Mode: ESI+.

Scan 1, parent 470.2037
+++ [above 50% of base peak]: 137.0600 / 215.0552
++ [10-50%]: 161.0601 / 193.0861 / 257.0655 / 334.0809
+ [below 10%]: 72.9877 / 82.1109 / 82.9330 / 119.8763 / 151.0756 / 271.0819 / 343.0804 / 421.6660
Unknown. Retention time: 6.9 min.

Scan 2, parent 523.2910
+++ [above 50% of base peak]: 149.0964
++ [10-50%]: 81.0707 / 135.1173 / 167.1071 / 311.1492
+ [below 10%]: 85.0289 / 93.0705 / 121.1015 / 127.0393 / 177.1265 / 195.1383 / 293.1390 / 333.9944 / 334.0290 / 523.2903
Best ion formula, uncertain: C28H43O9+. Another ion of the same compound would help confirm this. Retention time: 5.9 min.
Annotated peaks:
- 81.0707 C6H9+
- 93.0705 C7H9+
- 121.1015 C9H13+
- 127.0393 C6H7O3+
- 135.1173 C10H15+
- 149.0964 C10H13O+
- 167.1071 C10H15O2+
- 195.1383 C12H19O2+
- 293.1390 C16H21O5+
- 311.1492 C16H23O6+
- 523.2903 C28H43O9+ precursor

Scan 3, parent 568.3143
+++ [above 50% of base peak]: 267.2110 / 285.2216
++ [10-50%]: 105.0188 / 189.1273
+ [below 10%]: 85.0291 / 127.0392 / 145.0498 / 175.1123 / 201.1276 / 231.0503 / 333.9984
Tentative formulas, best first: C29H46NO10+ (score 0.13, explains 89%). Fragments with one fitting formula: 105.0188 C3H5O4+, 85.0291 C4H5O2+. Retention time: 6.1 min.

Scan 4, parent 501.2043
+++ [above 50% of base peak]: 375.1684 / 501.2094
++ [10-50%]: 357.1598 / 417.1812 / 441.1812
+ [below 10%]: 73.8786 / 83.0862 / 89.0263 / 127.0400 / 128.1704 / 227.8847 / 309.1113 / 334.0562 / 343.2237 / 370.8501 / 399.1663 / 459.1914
Fragments with one fitting formula: 127.0400 C6H7O3+, 83.0862 C6H11+. Retention time: 6.3 min.

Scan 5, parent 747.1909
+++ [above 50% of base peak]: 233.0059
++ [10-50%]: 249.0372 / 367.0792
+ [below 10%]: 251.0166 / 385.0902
Tentative formulas, best first: C31H40O19P+ (score 0.25, explains 100%); C36H36NaO16+ (score 0.08, explains 100%). Retention time: 6.1 min.

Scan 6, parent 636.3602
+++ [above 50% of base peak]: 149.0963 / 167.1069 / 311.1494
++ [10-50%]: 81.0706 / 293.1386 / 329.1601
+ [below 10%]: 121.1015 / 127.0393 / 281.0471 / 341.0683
Best ion formula, uncertain: C28H55NNaO13+. Another ion of the same compound would help confirm this. Retention time: 5.9 min.
Annotated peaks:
- 81.0706 C6H9+
- 121.1015 C9H13+
- 127.0393 C6H7O3+
- 149.0963 C10H13O+
- 167.1069 C10H15O2+
- 293.1386 C16H21O5+
- 311.1494 C16H23O6+
- 329.1601 C16H25O7+
- 341.0683 C9H18NaO12+

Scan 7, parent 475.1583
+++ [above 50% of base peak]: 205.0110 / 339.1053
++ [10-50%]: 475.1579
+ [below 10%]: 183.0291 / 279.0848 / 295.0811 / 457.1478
Tentative formulas, best first: C22H28NaO10+ (score 0.60, explains 94%). Top candidate: [M+Na]+ of C22H28O10. Under C22H28NaO10+: main product ions: 457.1478 C22H26NaO9+, 339.1053 C14H20NaO8+, 279.0848 C12H16NaO6+, 205.0110 C8H6NaO5+. Retention time: 7.0 min.

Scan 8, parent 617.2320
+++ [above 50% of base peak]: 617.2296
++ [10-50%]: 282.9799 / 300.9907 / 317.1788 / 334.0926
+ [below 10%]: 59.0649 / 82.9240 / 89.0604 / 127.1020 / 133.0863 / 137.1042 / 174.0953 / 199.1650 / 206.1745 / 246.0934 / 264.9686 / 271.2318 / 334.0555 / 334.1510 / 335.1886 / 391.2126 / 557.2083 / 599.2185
Fragments with one fitting formula: 133.0863 C6H13O3+, 89.0604 C4H9O2+. Possible markers: 133.0863 (polyethylene glycol unit), 89.0604 (polyethylene glycol unit). Retention time: 6.9 min.

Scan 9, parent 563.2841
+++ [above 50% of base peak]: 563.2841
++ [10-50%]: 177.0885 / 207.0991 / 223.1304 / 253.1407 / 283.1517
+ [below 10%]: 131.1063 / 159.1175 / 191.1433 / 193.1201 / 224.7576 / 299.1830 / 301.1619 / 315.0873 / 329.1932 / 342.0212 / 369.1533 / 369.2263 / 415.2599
Composition C30H43O10+; not identified further. This scan alone may not settle the call. Retention time: 5.9 min.

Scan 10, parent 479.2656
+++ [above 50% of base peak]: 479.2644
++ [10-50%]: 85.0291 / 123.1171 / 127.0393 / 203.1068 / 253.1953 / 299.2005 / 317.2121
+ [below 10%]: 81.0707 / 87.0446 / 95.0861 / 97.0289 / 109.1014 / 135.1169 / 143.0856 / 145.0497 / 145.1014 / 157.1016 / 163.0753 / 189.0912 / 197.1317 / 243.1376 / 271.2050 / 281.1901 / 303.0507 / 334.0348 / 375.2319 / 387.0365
Tentative formulas, best first: C26H39O8+ (score 0.24, explains 92%). Neutral losses: C6H10O5 to 317.2121. Fragments with one fitting formula: 157.1016 C12H13+, 145.1014 C11H13+, 143.0856 C11H11+, 135.1169 C10H15+, 127.0393 C6H7O3+, 123.1171 C9H15+, 109.1014 C8H13+, 97.0289 C5H5O2+, 95.0861 C7H11+, 87.0446 C4H7O2+, 85.0291 C4H5O2+, 81.0707 C6H9+. Retention time: 6.1 min.

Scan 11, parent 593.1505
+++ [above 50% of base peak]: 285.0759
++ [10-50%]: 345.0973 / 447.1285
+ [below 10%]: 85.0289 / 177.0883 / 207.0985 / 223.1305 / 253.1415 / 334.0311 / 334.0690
Best ion formula, uncertain: C27H29O15+. Retention time: 6.3 min.
Annotated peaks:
- 285.0759 C16H13O5+
- 345.0973 C18H17O7+
- 447.1285 C22H23O10+ loss of C5H6O5

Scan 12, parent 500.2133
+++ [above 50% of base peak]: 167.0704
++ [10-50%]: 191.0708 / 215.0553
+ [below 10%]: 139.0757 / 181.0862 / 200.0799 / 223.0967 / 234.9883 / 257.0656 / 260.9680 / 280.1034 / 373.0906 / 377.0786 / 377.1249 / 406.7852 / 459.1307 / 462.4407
Best ion formula, uncertain: C23H34NO11+. This scan alone may not settle the call. Retention time: 6.3 min.
Annotated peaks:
- 139.0757 C8H11O2+
- 167.0704 C9H11O3+
- 181.0862 C10H13O3+
- 191.0708 C11H11O3+
- 215.0553 C9H11O6+
- 223.0967 C12H15O4+

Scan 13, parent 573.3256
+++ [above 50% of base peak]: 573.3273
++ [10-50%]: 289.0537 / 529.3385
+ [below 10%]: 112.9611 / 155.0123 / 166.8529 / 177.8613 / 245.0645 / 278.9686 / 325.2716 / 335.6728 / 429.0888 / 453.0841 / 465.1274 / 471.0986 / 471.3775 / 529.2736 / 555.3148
Best ion formula, uncertain: C29H49O11+. This scan alone may not settle the call. Retention time: 6.1 min.

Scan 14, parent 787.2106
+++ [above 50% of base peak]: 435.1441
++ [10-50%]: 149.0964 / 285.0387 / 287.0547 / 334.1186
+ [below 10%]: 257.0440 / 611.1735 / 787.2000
Ion C37H39O19+, likely [M+H]+ of C37H38O19; structure open. Likely class: Flavonoids. Retention time: 6.7 min.
Annotated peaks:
- 149.0964 C10H13O+
- 285.0387 C15H9O6+
- 287.0547 C15H11O6+
- 435.1441 C25H23O7+

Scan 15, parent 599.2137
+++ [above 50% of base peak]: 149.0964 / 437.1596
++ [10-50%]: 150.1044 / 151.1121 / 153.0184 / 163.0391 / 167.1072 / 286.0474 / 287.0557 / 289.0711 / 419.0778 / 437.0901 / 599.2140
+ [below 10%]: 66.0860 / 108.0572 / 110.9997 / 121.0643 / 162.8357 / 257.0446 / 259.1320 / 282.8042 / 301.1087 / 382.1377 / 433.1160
Fragments with one fitting formula: 151.1121 C10H15O+, 149.0964 C10H13O+. Retention time: 6.9 min.

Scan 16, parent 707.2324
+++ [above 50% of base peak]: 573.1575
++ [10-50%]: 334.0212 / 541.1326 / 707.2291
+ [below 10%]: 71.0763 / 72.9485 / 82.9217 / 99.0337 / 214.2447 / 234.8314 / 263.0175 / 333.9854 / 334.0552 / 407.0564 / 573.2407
Tentative formulas, best first: C29H43N2O16S+ (score 0.42, explains 68%). Retention time: 5.9 min.

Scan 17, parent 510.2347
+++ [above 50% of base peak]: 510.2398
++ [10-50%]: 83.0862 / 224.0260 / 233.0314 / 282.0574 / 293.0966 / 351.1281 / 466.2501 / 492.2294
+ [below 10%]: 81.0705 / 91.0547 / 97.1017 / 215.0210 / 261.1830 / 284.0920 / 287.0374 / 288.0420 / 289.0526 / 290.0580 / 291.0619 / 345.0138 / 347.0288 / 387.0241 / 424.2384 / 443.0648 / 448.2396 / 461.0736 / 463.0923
Fragments with one fitting formula: 97.1017 C7H13+, 83.0862 C6H11+. Retention time: 6.1 min.

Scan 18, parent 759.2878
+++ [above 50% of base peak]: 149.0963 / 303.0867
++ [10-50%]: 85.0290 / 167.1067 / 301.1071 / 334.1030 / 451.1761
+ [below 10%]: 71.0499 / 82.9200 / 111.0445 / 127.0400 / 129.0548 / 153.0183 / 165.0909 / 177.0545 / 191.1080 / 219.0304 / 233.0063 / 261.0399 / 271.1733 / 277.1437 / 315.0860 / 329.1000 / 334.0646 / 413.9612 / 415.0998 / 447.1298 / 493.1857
Tentative formulas, best first: C42H44N2NaO10+ (score 0.13, explains 97%). Fragments with one fitting formula: 85.0290 C4H5O2+, 71.0499 C4H7O+. Retention time: 6.7 min.

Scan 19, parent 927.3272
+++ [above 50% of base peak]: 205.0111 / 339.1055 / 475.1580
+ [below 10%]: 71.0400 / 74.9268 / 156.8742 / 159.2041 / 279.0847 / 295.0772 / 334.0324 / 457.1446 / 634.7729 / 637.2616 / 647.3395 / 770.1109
Best ion formula, uncertain: C44H56NaO20+. Retention time: 7.0 min.
Annotated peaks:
- 205.0111 C8H6NaO5+
- 279.0847 C12H16NaO6+
- 295.0772 C21H11O2+
- 339.1055 C14H20NaO8+
- 457.1446 C31H21O4+
- 475.1580 C22H28NaO10+
- 637.2616 C33H42NaO11+

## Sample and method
Species: Mentha x piperita
MS platform: Orbitrap Fusion
Setting: botanical garden, adult live plants
Material: flower
Dataset: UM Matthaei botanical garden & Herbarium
